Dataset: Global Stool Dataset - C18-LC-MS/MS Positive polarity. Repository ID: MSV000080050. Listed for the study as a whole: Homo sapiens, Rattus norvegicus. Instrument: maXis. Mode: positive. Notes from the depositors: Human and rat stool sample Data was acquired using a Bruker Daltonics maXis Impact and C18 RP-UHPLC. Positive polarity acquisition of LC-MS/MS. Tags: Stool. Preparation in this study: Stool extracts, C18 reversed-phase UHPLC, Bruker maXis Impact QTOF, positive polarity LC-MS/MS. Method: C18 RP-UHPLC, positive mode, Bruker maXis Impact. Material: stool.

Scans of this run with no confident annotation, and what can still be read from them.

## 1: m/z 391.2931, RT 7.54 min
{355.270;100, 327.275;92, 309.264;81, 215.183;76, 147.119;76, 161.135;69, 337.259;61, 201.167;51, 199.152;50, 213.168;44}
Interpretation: Losses from the precursor: 2 H2O to 355.270, 3 H2O to 337.259, CH2O2 + H2O to 327.275. No formula scored well. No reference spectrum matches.

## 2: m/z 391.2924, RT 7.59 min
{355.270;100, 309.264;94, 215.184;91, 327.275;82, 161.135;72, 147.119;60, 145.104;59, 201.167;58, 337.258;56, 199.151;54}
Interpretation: Losses from the precursor: 2 H2O to 355.270, 3 H2O to 337.258, CH2O2 + H2O to 327.275. No formula scored well. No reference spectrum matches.

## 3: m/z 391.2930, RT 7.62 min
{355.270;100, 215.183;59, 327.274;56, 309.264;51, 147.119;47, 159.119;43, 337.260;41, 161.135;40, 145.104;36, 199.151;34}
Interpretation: Losses from the precursor: 2 H2O to 355.270, 3 H2O to 337.260, CH2O2 + H2O to 327.274. No formula scored well. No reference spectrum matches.

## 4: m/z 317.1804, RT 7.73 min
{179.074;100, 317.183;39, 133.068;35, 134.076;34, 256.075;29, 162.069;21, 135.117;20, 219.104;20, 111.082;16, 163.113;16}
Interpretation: Small ions: 135.117 C10H15+. No formula scored well. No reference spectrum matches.

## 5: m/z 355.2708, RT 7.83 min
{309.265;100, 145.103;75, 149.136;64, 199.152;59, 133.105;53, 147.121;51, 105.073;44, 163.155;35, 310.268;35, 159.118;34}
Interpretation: Losses from the precursor: CH2O2 to 309.265. Small ions: 163.155 C6H19N4O+. No formula scored well. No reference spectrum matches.

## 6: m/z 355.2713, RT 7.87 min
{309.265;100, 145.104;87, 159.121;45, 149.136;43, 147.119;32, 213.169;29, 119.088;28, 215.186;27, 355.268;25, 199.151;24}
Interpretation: Losses from the precursor: CH2O2 to 309.265. No formula scored well. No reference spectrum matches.

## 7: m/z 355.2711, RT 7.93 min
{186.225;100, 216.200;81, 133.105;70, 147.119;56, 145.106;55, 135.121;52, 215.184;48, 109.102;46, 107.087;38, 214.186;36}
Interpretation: No formula scored well. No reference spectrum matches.

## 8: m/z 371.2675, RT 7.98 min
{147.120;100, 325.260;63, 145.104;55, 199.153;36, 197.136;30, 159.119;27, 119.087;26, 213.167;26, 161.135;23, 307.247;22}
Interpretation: Losses from the precursor: CH2O2 to 325.260. No formula scored well. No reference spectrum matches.

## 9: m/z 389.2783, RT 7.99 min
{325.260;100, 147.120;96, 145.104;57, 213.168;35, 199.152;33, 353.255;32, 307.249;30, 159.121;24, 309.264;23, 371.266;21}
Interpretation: Losses from the precursor: H2O to 371.266, 2 H2O to 353.255, CH2O2 + H2O to 325.260. No formula scored well. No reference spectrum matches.

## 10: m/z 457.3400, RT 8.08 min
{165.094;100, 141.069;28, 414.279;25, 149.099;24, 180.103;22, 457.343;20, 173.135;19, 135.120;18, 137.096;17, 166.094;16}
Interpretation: Small ions: 141.069 C11H9+. No formula scored well. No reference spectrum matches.

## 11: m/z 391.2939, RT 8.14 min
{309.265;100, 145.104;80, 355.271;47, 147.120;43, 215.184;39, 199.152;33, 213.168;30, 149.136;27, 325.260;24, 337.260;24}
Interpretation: Losses from the precursor: 2 H2O to 355.271, 3 H2O to 337.260. No formula scored well. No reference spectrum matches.

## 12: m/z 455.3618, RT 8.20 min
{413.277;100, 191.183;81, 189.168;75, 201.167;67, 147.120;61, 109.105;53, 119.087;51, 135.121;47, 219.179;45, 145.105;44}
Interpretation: No formula scored well. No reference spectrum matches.

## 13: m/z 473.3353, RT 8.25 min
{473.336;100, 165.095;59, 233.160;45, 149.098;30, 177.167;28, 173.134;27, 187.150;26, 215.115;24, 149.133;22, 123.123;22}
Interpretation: Small ions: 149.133 C11H17+. No formula scored well. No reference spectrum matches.

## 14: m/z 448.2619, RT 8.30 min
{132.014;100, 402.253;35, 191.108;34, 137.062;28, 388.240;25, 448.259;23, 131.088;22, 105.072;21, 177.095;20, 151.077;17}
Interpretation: Losses from the precursor: C2H4O2 to 388.240. No formula scored well. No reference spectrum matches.

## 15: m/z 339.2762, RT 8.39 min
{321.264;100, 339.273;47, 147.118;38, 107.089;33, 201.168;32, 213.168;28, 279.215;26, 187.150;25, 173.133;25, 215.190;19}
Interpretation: Losses from the precursor: H2O to 321.264. Small ions: 173.133 C13H17+. No formula scored well. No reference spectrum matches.

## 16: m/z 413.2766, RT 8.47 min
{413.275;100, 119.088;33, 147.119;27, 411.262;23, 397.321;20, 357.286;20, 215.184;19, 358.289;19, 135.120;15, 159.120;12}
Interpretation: No formula scored well. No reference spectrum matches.

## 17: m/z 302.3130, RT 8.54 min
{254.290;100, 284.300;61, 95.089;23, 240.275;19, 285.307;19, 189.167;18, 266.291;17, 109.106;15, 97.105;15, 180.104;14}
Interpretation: Losses from the precursor: H2O to 284.300, 2 H2O to 266.291. No formula scored well. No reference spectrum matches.

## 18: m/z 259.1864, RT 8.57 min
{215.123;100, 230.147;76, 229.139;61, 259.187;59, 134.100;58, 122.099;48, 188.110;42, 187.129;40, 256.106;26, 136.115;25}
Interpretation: No formula scored well. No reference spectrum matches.

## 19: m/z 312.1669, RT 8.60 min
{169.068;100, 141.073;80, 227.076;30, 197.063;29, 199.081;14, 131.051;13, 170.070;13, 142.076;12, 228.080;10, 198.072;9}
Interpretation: No formula scored well. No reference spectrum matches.

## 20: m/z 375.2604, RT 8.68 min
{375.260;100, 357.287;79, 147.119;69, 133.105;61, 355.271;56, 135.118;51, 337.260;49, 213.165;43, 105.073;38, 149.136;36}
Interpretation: No formula scored well. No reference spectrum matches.

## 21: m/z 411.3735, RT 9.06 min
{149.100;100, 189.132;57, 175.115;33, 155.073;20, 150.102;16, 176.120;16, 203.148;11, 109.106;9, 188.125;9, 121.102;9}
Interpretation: Small ions: 121.102 C9H13+. No formula scored well. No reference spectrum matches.

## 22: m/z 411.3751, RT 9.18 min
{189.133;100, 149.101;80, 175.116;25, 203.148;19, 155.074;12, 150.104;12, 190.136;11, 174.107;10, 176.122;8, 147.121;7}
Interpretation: No formula scored well. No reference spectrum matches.

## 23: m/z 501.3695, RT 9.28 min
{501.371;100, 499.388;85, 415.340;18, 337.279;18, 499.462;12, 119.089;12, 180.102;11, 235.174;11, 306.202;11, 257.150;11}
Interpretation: No formula scored well. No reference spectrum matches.

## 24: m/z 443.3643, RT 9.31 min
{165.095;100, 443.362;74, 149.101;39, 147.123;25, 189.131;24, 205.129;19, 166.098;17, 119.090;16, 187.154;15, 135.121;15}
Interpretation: Small ions: 147.123 C5H15N4O+. No formula scored well. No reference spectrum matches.

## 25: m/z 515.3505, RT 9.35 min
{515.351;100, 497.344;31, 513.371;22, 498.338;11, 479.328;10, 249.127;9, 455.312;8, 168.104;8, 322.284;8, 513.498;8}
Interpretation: Losses from the precursor: 2 H2O to 479.328. No formula scored well. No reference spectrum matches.

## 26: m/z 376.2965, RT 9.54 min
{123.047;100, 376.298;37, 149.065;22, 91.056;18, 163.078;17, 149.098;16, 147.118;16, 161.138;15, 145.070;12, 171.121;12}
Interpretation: Small ions: 161.138 C6H17N4O+. No formula scored well. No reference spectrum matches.

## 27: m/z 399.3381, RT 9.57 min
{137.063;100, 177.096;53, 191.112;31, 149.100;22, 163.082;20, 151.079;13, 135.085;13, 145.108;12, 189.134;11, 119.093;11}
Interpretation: No formula scored well. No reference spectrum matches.

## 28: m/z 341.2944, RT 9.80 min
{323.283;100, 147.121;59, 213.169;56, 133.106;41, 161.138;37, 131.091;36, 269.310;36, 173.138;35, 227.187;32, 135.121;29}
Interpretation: Losses from the precursor: H2O to 323.283. No formula scored well. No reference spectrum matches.

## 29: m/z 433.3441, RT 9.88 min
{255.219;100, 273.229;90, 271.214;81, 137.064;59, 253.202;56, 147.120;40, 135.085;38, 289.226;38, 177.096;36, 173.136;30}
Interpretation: Candidate ion formulas, none certain: C26H45N2O3+ (43% of fragment height). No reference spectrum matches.

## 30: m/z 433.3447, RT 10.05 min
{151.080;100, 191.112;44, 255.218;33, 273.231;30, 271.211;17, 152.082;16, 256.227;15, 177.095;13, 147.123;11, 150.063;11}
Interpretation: Small ions: 147.123 C5H15N4O+. No formula scored well. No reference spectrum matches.

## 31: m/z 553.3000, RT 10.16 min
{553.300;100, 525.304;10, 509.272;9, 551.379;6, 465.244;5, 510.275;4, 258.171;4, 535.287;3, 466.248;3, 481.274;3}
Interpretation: Losses from the precursor: H2O to 535.287, CO to 525.304. No formula scored well. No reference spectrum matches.

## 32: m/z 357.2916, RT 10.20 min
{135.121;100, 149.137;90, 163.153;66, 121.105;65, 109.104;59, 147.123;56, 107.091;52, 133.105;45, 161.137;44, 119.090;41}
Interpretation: Small ions: 147.123 C5H15N4O+. No formula scored well. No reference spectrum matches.

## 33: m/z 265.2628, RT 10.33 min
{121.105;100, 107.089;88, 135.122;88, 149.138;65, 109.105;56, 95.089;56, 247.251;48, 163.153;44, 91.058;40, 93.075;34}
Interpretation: Losses from the precursor: H2O to 247.251. No formula scored well. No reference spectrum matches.

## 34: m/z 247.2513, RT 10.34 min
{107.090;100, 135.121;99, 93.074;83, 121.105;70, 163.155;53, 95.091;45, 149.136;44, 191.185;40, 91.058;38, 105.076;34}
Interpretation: No formula scored well. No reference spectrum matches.
